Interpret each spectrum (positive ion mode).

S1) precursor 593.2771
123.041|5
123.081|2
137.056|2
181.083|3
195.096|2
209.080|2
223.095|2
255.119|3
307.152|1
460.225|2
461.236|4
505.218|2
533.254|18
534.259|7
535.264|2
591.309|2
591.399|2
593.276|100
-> Tentative composition C32H42NaO9+. A better scan would help confirm this. Elutes at 8.2 min.
Peak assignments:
  123.081 C8H11O+
  461.236 C29H33O5+
  505.218 C28H34NaO7+ loss of C4H8O2
  593.276 C32H42NaO9+ precursor

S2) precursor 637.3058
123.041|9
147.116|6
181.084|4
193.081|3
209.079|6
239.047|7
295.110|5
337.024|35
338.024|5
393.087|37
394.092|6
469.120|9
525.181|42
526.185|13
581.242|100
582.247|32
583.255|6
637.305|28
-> Tentative composition C33H51O8P2+. Elutes at 8.1 min.
Peak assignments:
  147.116 C11H15+
  239.047 C11H12O4P+
  393.087 C15H23O8P2+
  469.120 C21H27O8P2+
  525.181 C25H35O8P2+
  581.242 C29H43O8P2+ loss of C4H8
  583.255 C29H45O8P2+ loss of C4H6
  637.305 C33H51O8P2+ precursor
Ranked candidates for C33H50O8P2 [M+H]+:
  CC(C)(C)c1ccc(OP2(=O)OCC3(CO2)COP(=O)(Oc2ccc(C(C)(C)C)cc2C(C)(C)C)OC3)c(C(C)(C)C)c1 0.47
  other 0.53

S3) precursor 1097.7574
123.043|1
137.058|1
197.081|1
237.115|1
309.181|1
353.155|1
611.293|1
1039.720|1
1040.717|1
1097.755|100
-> Tentative composition C57H102N8NaO11+. Likely class: Peptidomimetics. This ion alone may not settle the call. Elutes at 8.9 min.
Peak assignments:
  1040.717 C56H99N5NaO11+ loss of CH3N3
  1097.755 C57H102N8NaO11+ precursor

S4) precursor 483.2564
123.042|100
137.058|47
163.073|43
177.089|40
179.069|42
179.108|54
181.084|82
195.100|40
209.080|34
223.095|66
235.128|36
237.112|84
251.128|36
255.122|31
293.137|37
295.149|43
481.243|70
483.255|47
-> Tentative composition C23H40NaO9+. A better scan would help confirm this. Elutes at 9.2 min.
Peak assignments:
  163.073 C8H12NaO2+
  179.108 C11H15O2+
  223.095 C10H16NaO4+
  251.128 C14H19O4+
  293.137 C14H22NaO5+
  483.255 C23H40NaO9+ precursor

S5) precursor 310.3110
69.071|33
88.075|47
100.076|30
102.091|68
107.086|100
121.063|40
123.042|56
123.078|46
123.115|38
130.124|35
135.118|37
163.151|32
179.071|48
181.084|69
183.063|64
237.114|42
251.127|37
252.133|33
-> Tentative composition C20H40NO+. Much of the strong signal is not assigned to this ion. Elutes at 9.0 min.

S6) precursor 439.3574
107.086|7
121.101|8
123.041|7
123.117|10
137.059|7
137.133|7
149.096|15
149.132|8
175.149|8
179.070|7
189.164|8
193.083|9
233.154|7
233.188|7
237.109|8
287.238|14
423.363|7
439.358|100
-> C30H47O2+; most likely C30H46O2 as [M+H]+. No structure assigned. Likely class: Prenol lipids. Elutes at 9.0 min.
Peak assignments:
  107.086 C8H11+
  121.101 C9H13+
  123.117 C9H15+
  137.133 C10H17+
  149.096 C10H13O+
  149.132 C11H17+
  175.149 C13H19+
  189.164 C14H21+
  233.154 C15H21O2+
  233.188 C16H25O+
  287.238 C20H31O+
  439.358 C30H47O2+ precursor
Ranked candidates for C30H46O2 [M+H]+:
  CC1CCC2(C)CCC3(C)C(=CC(=O)C4C5(C)CCC(=O)C(C)(C)C5CCC43C)C2C1C 0.15
  Olean-12-ene-3,11-dione, CC1(C)CCC2(C)CCC3(C)C(=CC(=O)C4C5(C)CCC(=O)C(C)(C)C5CCC43C)C2C1 0.10
  CC1(CO)CCC2(C)CCC3(C)C(=CC(=O)C4C5(C)CC=CC(C)(C)C5CCC43C)C2C1 0.08
  CC1CCC2(CO)CCC3(C)C(=CC(=O)C4C5(C)CC=CC(C)(C)C5CCC43C)C2C1C (in silico) 0.03
  other 0.64

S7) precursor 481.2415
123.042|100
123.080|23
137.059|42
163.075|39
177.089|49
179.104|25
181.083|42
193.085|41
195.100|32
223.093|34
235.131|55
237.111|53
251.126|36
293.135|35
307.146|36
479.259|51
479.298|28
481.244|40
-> C23H38NaO9+; most likely C23H38O9 as [M+Na]+. No structure assigned. A better scan would help confirm this. Elutes at 9.3 min.
Peak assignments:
  123.080 C8H11O+
  163.075 C10H11O2+
  179.104 C9H16NaO2+
  223.093 C10H16NaO4+
  293.135 C14H22NaO5+
  481.244 C23H38NaO9+ precursor

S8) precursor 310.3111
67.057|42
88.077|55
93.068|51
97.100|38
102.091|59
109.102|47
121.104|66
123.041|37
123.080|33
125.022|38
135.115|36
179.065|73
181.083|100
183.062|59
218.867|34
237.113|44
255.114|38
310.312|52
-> Tentative composition C20H40NO+. A better scan would help confirm this. Much of the strong signal is not assigned to this ion. Elutes at 9.2 min.

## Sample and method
Sample origin: Ceratotherium simum simum
Acquired on: maXis
Preparation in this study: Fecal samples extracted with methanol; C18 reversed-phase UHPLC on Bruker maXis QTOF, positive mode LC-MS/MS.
Material: feces
Extract: methanol
Method: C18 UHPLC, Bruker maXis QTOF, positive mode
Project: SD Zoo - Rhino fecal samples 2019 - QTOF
